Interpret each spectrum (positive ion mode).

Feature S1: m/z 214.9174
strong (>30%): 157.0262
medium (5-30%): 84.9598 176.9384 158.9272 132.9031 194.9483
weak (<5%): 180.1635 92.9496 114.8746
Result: Likely inorganic or metal-containing ion. Eluted at 6.4 min.

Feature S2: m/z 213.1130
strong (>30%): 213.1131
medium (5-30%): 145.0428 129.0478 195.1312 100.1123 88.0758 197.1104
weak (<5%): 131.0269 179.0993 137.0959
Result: Ion formula probably C12H13N4+. This ion alone may not settle the call. Eluted at 10.5 min.

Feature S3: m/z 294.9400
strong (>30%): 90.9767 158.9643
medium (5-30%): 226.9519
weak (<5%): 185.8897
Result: Likely inorganic or metal-containing ion. Eluted at 10.8 min.

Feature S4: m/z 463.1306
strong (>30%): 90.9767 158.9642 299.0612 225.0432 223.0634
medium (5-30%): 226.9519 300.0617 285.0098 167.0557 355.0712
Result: The ion is C23H22F3N2O3S+. This scan alone may not settle the call. Eluted at 10.9 min.

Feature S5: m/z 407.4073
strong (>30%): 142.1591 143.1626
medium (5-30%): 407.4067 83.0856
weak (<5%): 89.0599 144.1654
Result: The ion is C27H52NO+. What was isolated is the M+1 isotope of that ion. Eluted at 11.4 min.

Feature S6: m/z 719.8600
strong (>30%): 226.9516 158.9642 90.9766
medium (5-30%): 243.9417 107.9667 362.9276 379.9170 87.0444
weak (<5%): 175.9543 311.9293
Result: Reads as salt cluster ion (C9H9NO21Na11+). Eluted at 11.8 min.

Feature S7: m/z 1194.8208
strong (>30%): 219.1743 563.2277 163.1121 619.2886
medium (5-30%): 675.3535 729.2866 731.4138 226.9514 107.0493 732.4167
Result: [M+NH4]+ of C73H108O12, probably Antioxidant 1010, CC(C)(C)c1cc(CCC(=O)OCC(COC(=O)CCc2cc(C(C)(C)C)c(O)c(C(C)(C)C)c2)(COC(=O)CCc2cc(C(C)(C)C)c(O)c(C(C)(C)C)c2)COC(=O)CCc2cc(C(C)(C)C)c(O)c(C(C)(C)C)c2)cc(C(C)(C)C)c1O. Eluted at 12.0 min.
Assigned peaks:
  m/z 107.0493 C7H7O+ hydroxybenzyl
  m/z 163.1121 C11H15O+
  m/z 219.1743 C15H23O+ (*Cc1cc(C(C)(C)C)c(O)c(C(C)(C)C)c1)
  m/z 675.3535 C40H51O9+
  m/z 729.2866 C41H45O12+
  m/z 731.4138 C44H59O9+
Possible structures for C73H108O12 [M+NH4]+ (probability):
  Antioxidant 1010, CC(C)(C)c1cc(CCC(=O)OCC(COC(=O)CCc2cc(C(C)(C)C)c(O)c(C(C)(C)C)c2)(COC(=O)CCc2cc(C(C)(C)C)c(O)c(C(C)(C)C)c2)COC(=O)CCc2cc(C(C)(C)C)c(O)c(C(C)(C)C)c2)cc(C(C)(C)C)c1O: 0.83
  not listed: 0.17

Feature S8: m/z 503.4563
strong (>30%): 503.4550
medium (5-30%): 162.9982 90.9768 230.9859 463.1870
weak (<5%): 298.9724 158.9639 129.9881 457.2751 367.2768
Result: Ion formula probably C30H60N2NaO2+. This ion alone may not settle the call. Eluted at 12.1 min.

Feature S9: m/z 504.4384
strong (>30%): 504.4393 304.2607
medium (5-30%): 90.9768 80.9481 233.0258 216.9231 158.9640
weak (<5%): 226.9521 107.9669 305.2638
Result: A weak lead: Cer 30:1;O2, C30H59NO3, [M+Na]+. Eluted at 12.6 min.

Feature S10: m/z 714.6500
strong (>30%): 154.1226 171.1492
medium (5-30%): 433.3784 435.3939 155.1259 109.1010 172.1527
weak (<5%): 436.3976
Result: Formula candidates: C45H84N3O3+, score 0.21. Eluted at 12.8 min.

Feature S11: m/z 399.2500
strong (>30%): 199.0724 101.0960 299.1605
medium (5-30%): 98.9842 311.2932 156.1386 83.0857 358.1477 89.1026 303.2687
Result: [M+H]+ of C18H39O7P, probably Tri(butoxyethyl)phosphate, CCCCOCCOP(=O)(OCCOCCCC)OCCOCCCC. Class: Organic phosphoric acids and derivatives. Eluted at 13.0 min.
Assigned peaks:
  m/z 83.0857 C6H11+
  m/z 98.9842 H4O4P+
  m/z 101.0960 C6H13O+ (*CCOCCCC)
  m/z 199.0724 C6H16O5P+
  m/z 299.1605 C12H28O6P+ (*OP(=O)(OCCOCCCC)OCCOCCCC)
Possible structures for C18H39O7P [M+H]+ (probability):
  Tri(butoxyethyl)phosphate, CCCCOCCOP(=O)(OCCOCCCC)OCCOCCCC: 0.87
  not listed: 0.13

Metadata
Instrument: Q Exactive
Study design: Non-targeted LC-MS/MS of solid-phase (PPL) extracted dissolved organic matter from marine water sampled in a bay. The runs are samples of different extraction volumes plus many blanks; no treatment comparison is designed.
Sample metadata: run type: blank; method: positive mode
Dataset: Marine DOM Hawaii K-Bay Survey
